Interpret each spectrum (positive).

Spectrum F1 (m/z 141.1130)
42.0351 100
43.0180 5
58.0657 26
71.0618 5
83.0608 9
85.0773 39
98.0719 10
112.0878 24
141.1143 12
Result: Tentative composition C6H13N4+. Another ion of the same compound would help confirm this. RT = 1619 s

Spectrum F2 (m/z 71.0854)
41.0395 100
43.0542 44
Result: Neutral losses: C2H4 to 43.0542. Ion formula C5H11+; adduct and structure open. RT = 1620 s

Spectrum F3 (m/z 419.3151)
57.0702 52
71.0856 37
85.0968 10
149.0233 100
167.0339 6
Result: Candidate ion formulas, none certain: C26H43O4+ 0.81. Top candidate: [M+H]+ of C26H42O4. Under C26H43O4+: assigned ions: 149.0233 C8H5O3+, 57.0702 C4H9+. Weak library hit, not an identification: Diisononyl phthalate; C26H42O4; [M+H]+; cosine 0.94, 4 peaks. RT = 1621 s

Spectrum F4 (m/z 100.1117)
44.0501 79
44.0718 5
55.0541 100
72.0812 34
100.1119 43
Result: Neutral losses: C2H4 to 72.0812, C2H7N to 55.0541, C4H8 to 44.0501. Main product ions: 72.0812 C4H10N+, 55.0541 C4H7+, 44.0501 C2H6N+. Likely formula C6H13N ([M+H]+, ion C6H14N+). RT = 1623 s

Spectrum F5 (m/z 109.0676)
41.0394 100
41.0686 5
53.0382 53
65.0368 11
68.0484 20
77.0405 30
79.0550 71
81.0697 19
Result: Neutral losses: CH4O to 77.0405. Fragments with one fitting formula: 41.0394 C3H5+. RT = 1625 s

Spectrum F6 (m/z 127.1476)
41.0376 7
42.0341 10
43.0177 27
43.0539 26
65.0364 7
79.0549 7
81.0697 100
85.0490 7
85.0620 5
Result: Tentative composition C9H19+. The call may need more than this one scan. Much of the strong signal is not assigned to this ion. RT = 1629 s

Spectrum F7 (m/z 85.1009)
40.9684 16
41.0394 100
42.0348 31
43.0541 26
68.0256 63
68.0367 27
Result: Neutral losses: C3H6 to 43.0541. Ion formula C6H13+; adduct and structure open. RT = 1640 s

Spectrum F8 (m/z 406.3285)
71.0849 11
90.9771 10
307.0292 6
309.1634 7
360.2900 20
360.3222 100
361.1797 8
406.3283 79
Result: Neutral losses: CH2O2 to 360.3222. Fragment formulas: 360.3222 C22H43NNaO+, 360.2900 C21H39NNaO2+, 71.0849 C5H11+. Tentative composition C23H45NNaO3+. RT = 1646 s

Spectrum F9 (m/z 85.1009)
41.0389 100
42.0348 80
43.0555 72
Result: Ion formula C6H13+; adduct and structure open. This scan alone may not settle the call. RT = 1673 s

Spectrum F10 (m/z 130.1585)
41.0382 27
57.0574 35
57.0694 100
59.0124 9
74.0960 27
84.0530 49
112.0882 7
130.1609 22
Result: Neutral losses: C4H8 to 74.0960. Ion formula C8H20N+; adduct and structure open. This scan alone may not settle the call. RT = 1676 s

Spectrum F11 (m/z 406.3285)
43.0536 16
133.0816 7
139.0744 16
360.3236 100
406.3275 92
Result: Neutral losses: CH2O2 to 360.3236. Fragments with one fitting formula: 43.0536 C3H7+. RT = 1678 s

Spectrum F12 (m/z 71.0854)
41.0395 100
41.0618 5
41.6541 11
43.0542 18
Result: Neutral losses: C2H4 to 43.0542. Main product ions: 43.0542 C3H7+, 41.0395 C3H5+. Ion formula C5H11+; adduct and structure open. RT = 1687 s

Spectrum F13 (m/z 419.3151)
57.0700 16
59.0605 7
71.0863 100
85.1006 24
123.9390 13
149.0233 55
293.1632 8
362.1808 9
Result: Fragments with one fitting formula: 85.1006 C6H13+, 71.0863 C5H11+, 57.0700 C4H9+. Candidate ion formulas, none certain: C26H43O4+ 0.74. Top candidate: [M+H]+ of C26H42O4. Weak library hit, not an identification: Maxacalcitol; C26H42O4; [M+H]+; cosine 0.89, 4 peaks. RT = 1689 s

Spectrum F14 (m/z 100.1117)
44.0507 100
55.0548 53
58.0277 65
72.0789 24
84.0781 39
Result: Neutral losses: C2H7N to 55.0548. Ion formula C6H14N+; adduct and structure open. This scan alone may not settle the call. RT = 1694 s

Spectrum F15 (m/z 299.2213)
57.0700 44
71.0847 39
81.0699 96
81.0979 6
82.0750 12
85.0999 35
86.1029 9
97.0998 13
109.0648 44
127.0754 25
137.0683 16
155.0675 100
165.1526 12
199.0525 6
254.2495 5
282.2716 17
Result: Tentative composition C17H31O4+. The call may need more than this one scan. RT = 1696 s

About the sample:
Organism or sample type: Homo sapiens
Mass spectrometer: 6545 Q-TOF LC/MS
This injection: a blank or control run
Project: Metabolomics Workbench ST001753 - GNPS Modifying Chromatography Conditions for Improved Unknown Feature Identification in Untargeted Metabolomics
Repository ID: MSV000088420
